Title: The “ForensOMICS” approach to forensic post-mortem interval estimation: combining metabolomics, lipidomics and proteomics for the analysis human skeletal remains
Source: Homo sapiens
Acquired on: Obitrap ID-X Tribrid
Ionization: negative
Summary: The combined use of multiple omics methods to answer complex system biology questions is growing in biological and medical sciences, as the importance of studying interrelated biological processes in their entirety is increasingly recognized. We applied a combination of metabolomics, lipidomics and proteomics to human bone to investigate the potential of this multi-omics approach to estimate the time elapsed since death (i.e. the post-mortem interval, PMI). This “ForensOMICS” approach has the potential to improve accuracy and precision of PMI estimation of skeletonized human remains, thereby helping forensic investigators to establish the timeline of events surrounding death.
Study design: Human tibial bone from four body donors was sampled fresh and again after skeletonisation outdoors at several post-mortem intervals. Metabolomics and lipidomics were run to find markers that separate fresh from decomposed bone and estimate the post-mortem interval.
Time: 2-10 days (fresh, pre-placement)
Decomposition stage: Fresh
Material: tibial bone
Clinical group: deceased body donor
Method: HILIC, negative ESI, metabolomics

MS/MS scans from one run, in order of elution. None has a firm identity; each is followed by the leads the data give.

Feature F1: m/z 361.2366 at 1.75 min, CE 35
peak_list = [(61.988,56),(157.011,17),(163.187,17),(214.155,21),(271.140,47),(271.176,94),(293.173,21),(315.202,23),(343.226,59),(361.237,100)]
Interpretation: Composition C22H33O4-; not identified further. This scan alone may not settle the call. Some main peaks are unassigned, so the spectrum may be mixed.

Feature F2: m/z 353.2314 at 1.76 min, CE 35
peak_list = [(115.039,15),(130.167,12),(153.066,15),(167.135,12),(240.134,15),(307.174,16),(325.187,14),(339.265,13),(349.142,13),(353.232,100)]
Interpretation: Composition C20H33O5-; not identified further. This scan alone may not settle the call. The spectrum may be mixed.

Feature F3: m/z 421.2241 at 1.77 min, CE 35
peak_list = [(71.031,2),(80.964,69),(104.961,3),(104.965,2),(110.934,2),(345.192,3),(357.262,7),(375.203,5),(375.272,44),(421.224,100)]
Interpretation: Ion C20H37O7S-, likely [M-H]- of C20H38O7S; structure open. Estimated probability 0.86.
Peak formulas, by exact mass: 80.964 HO3S-; 357.262 C20H37O5- (O2S lost); 421.224 C20H37O7S- precursor
Chance of each structure for C20H38O7S [M-H]-: 0.26 Docusate, CCCCC(CC)COC(=O)CC(C(=O)OCC(CC)CCCC)S(=O)(=O)O; 0.10 1,4-dioctoxy-1,4-dioxobutane-2-sulfonic acid, CCCCCCCCOC(=O)CC(C(=O)OCCCCCCCC)S(=O)(=O)O; 0.08 2,3-bis(2-ethylhexyl)-2-sulfobutanedioic acid, CCCCC(CC)CC(C(=O)O)C(CC(CC)CCCC)(C(=O)O)S(=O)(=O)O; 0.56 something else

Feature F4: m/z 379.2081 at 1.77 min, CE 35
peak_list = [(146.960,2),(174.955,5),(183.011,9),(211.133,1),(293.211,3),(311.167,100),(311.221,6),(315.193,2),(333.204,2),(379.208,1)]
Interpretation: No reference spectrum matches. Formula candidates: C18H36O4PS- (86% of fragment height). The spectrum may be mixed.

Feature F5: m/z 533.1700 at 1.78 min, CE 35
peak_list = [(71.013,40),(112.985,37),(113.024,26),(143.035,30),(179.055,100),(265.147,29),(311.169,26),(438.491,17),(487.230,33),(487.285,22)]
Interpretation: Ion C19H33O17-, likely [M+HCOO]- of C18H32O15; structure open. This scan alone may not settle the call. Estimated probability 0.79.
Peak formulas, by exact mass: 71.013 C3H3O2-; 113.024 C5H5O3-; 143.035 C6H7O4-; 179.055 C6H11O6-; 311.169 C13H27O8-
Chance of each structure for C18H32O15 [M+HCOO]-: 0.06 CC1OC(OC(C=O)C(O)C(OC2OC(CO)C(O)C(O)C2O)C(O)CO)C(O)C(O)C1O; 0.05 CC1OC(OC(C(O)CO)C(OC2OC(CO)C(O)C(O)C2O)C(O)C=O)C(O)C(O)C1O; 0.04 Glycan 3-Fucosyllactose, CC1OC(OC2C(O)C(O)OC(CO)C2OC2OC(CO)C(O)C(O)C2O)C(O)C(O)C1O; 0.03 Glycan B-Trisaccharide, CC1OC(OC(C=O)C(OC2OC(CO)C(O)C(O)C2O)C(O)C(O)CO)C(O)C(O)C1O; 0.82 something else

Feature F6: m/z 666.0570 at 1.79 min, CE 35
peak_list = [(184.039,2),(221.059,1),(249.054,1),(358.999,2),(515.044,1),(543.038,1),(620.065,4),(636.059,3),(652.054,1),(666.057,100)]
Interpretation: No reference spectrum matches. Formula candidates: C19H25NO23P- (100% of fragment height).

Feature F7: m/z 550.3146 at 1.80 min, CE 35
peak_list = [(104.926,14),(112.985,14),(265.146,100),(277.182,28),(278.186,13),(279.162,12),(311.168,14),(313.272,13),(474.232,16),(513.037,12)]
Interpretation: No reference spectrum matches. Formula candidates: C26H49NO9P- (65% of fragment height).

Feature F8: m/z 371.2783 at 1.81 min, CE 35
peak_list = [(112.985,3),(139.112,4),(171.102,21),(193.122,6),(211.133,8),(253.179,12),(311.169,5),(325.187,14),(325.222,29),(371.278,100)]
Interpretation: Composition C21H39O5-; not identified further. This scan alone may not settle the call.

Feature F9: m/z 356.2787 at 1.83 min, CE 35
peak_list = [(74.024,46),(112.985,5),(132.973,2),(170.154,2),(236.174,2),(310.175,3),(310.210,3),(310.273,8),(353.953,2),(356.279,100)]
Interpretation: Tentative composition C20H38NO4-. This scan alone may not settle the call. Estimated probability 0.72.
Peak formulas, by exact mass: 74.024 C2H4NO2-; 170.154 C10H20NO- (C10H18O3 lost); 310.273 C19H36NO2- (CH2O2 lost); 356.279 C20H38NO4- precursor

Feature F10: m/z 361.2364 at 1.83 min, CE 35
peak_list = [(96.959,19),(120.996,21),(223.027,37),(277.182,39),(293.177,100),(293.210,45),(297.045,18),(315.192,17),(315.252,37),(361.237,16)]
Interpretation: A weak lead: FA 22:5;O2, C22H34O4, [M-H]-. This scan alone may not settle the call. Estimated probability 0.68.
Peak formulas, by exact mass: 277.182 C17H25O3- (C5H8O lost); 293.177 C17H25O4- (C5H8 lost); 293.210 C18H29O3- (C4H4O lost); 361.237 C22H33O4- precursor

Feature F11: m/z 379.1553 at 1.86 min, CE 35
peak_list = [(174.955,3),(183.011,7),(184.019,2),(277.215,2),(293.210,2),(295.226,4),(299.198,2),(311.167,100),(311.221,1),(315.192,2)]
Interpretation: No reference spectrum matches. Formula candidates: C20H27O5S- (67% of fragment height).

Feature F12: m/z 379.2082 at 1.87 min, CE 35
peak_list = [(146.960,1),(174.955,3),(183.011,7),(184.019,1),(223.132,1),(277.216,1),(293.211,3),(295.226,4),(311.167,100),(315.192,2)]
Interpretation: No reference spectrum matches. Formula candidates: C18H36O4PS- (89% of fragment height). The spectrum may be mixed.

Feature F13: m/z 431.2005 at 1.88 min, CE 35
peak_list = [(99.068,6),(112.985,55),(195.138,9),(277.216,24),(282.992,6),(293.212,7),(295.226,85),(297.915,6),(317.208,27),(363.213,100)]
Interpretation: Reads as magnesium adduct ion (MgC15H36N2O8Cl-). Estimated probability 0.53.

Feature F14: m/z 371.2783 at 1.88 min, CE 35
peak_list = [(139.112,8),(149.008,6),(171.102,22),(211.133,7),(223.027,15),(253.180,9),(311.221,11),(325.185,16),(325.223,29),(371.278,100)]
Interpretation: Tentative composition C21H39O5-. This scan alone may not settle the call.

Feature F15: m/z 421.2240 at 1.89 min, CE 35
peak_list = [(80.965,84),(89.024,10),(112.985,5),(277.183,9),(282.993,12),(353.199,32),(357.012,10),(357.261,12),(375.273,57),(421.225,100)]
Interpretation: Ion C20H37O7S-, likely [M-H]- of C20H38O7S; structure open. Estimated probability 0.84.
Peak formulas, by exact mass: 80.965 HO3S-; 89.024 C3H5O3-; 277.183 C14H29O3S- (C6H8O4 lost); 357.261 C20H37O5- (O2S lost); 421.225 C20H37O7S- precursor
Chance of each structure for C20H38O7S [M-H]-: 0.26 Docusate, CCCCC(CC)COC(=O)CC(C(=O)OCC(CC)CCCC)S(=O)(=O)O; 0.10 1,4-dioctoxy-1,4-dioxobutane-2-sulfonic acid, CCCCCCCCOC(=O)CC(C(=O)OCCCCCCCC)S(=O)(=O)O; 0.08 2,3-bis(2-ethylhexyl)-2-sulfobutanedioic acid, CCCCC(CC)CC(C(=O)O)C(CC(CC)CCCC)(C(=O)O)S(=O)(=O)O; 0.56 something else

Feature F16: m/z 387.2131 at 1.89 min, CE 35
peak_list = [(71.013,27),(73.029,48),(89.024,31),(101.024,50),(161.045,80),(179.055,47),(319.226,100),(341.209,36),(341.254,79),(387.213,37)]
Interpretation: Tentative composition C23H31O5-. This scan alone may not settle the call. Estimated probability 0.71. The spectrum may be mixed.
Peak formulas, by exact mass: 71.013 C3H3O2-; 73.029 C3H5O2-; 89.024 C3H5O3-; 101.024 C4H5O3-; 161.045 C6H9O5-; 341.209 C22H29O3- (CH2O2 lost); 387.213 C23H31O5- precursor

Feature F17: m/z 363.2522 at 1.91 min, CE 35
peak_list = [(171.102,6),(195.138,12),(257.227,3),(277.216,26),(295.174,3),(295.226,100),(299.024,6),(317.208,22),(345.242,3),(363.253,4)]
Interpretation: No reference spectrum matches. Formula candidates: C22H35O4- (73% of fragment height). The first would be C22H36O4 as [M-H]-. Under C22H35O4-: main product ions: 317.208 C20H29O3-, 295.226 C18H31O3-, 277.216 C18H29O2-, 195.138 C12H19O2-, 171.102 C9H15O3-. The spectrum may be mixed.

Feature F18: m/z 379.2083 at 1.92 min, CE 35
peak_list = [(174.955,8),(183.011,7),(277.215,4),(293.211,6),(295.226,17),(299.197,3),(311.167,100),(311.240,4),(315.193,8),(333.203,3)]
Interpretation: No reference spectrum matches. Formula candidates: C20H31N2O3S- (76% of fragment height). The spectrum may be mixed.

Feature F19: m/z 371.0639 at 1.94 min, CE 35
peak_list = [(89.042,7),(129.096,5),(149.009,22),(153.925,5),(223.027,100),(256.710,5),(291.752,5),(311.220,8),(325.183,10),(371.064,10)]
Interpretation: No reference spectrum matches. Formula candidates: C16H19O6S2- (53% of fragment height).

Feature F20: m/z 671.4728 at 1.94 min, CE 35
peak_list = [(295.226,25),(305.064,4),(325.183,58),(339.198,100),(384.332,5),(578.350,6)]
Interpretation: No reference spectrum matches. Formula candidates: C37H67O10- (84% of fragment height). The first would be C37H68O10 as [M-H]-.

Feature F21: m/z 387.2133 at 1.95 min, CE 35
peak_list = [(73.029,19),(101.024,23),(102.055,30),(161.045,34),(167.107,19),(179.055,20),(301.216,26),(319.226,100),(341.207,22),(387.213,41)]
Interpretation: Tentative composition C23H31O5-. This scan alone may not settle the call. Estimated probability 0.75. The spectrum may be mixed.
Peak formulas, by exact mass: 73.029 C3H5O2-; 101.024 C4H5O3-; 161.045 C6H9O5-; 167.107 C10H15O2-; 301.216 C20H29O2- (C3H2O3 lost); 387.213 C23H31O5- precursor

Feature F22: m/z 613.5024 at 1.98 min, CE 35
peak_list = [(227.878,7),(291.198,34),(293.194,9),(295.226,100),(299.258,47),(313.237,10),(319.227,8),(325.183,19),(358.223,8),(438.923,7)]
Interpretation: Tentative composition C36H69O7-. Another ion of the same compound would help confirm this. Estimated probability 0.59. The spectrum may be mixed.
Peak formulas, by exact mass: 291.198 C18H27O3-; 293.194 C14H29O6-; 295.226 C18H31O3-; 299.258 C18H35O3-; 313.237 C18H33O4-; 319.227 C20H31O3-

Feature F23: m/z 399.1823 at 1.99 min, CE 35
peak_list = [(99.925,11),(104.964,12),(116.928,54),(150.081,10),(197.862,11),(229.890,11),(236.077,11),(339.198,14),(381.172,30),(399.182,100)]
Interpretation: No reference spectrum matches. No confident formula. Precursor loses H2O to 381.172.

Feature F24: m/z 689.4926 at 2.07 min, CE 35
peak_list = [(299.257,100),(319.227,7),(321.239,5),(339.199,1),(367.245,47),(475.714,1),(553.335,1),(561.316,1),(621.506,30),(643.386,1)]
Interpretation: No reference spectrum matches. Formula candidates: C41H69O8- (81% of fragment height).

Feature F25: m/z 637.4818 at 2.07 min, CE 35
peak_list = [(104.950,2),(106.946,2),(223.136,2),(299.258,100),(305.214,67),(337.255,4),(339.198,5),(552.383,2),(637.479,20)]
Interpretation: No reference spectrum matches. Formula candidates: C41H65O5- (84% of fragment height). The first would be C41H66O5 as [M-H]-. Under C41H65O5-: assigned ions: 339.198 C22H27O3-, 305.214 C19H29O3-, 299.258 C18H35O3-.

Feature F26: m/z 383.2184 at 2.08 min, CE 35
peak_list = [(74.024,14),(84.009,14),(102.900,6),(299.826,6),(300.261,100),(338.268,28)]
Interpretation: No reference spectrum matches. No confident formula.

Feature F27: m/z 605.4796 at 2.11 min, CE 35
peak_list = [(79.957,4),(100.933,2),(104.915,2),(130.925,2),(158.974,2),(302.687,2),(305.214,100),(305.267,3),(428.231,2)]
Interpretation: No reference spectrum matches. Formula candidates: C37H65O6- (54% of fragment height).

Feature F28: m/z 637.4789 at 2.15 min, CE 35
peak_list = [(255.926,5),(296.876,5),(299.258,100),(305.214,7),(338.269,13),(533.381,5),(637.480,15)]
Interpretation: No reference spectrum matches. Formula candidates: C36H65N2O7- (81% of fragment height).

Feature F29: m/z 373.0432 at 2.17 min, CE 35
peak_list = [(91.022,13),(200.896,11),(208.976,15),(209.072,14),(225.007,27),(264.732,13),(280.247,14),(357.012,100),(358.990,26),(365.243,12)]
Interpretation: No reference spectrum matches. Formula candidates: C16H13N4O3S2- (51% of fragment height).

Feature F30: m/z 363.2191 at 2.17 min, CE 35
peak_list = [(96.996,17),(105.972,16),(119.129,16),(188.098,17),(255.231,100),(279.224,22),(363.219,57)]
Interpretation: Tentative composition C18H35O5S-. This scan alone may not settle the call. Estimated probability 0.70.
Peak formulas, by exact mass: 96.996 CH5O3S-; 255.231 C16H31O2- (C2H4O3S lost); 363.219 C18H35O5S- precursor
Chance of each structure for C18H36O5S [M-H]-: 0.22 2-hexadecanoyloxyethanesulfonic acid, CCCCCCCCCCCCCCCC(=O)OCCS(=O)(=O)O; 0.04 1-hydroxyethylsulfonyl hexadecanoate, CCCCCCCCCCCCCCCC(=O)OS(=O)(=O)C(C)O; 0.74 something else

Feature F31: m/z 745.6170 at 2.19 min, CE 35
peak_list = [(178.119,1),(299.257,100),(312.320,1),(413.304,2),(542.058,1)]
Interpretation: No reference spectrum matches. Formula candidates: C50H81O4- (85% of fragment height).

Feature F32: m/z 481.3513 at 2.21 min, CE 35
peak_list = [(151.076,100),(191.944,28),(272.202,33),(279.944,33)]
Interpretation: Composition C28H49O6-; not identified further. This scan alone may not settle the call. Estimated probability 0.93. The spectrum may be mixed.
Peak formulas, by exact mass: 151.076 C9H11O2-

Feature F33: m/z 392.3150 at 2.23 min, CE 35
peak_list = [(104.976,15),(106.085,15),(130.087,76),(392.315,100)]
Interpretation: Probably FA 18:2 amide of leucine, C24H43NO3, as [M-H]-. This scan alone may not settle the call. Estimated probability 0.73.
Peak formulas, by exact mass: 130.087 C6H12NO2-; 392.315 C24H42NO3- precursor

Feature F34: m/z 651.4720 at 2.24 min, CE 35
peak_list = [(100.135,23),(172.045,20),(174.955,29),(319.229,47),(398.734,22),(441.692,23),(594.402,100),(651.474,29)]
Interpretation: A weak lead: SM 27:0;O2, C32H67N2O6P, [M+HCOO]-. This scan alone may not settle the call. Estimated probability 0.69.
Peak formulas, by exact mass: 174.955 C3N2O5P-; 651.474 C33H68N2O8P- precursor
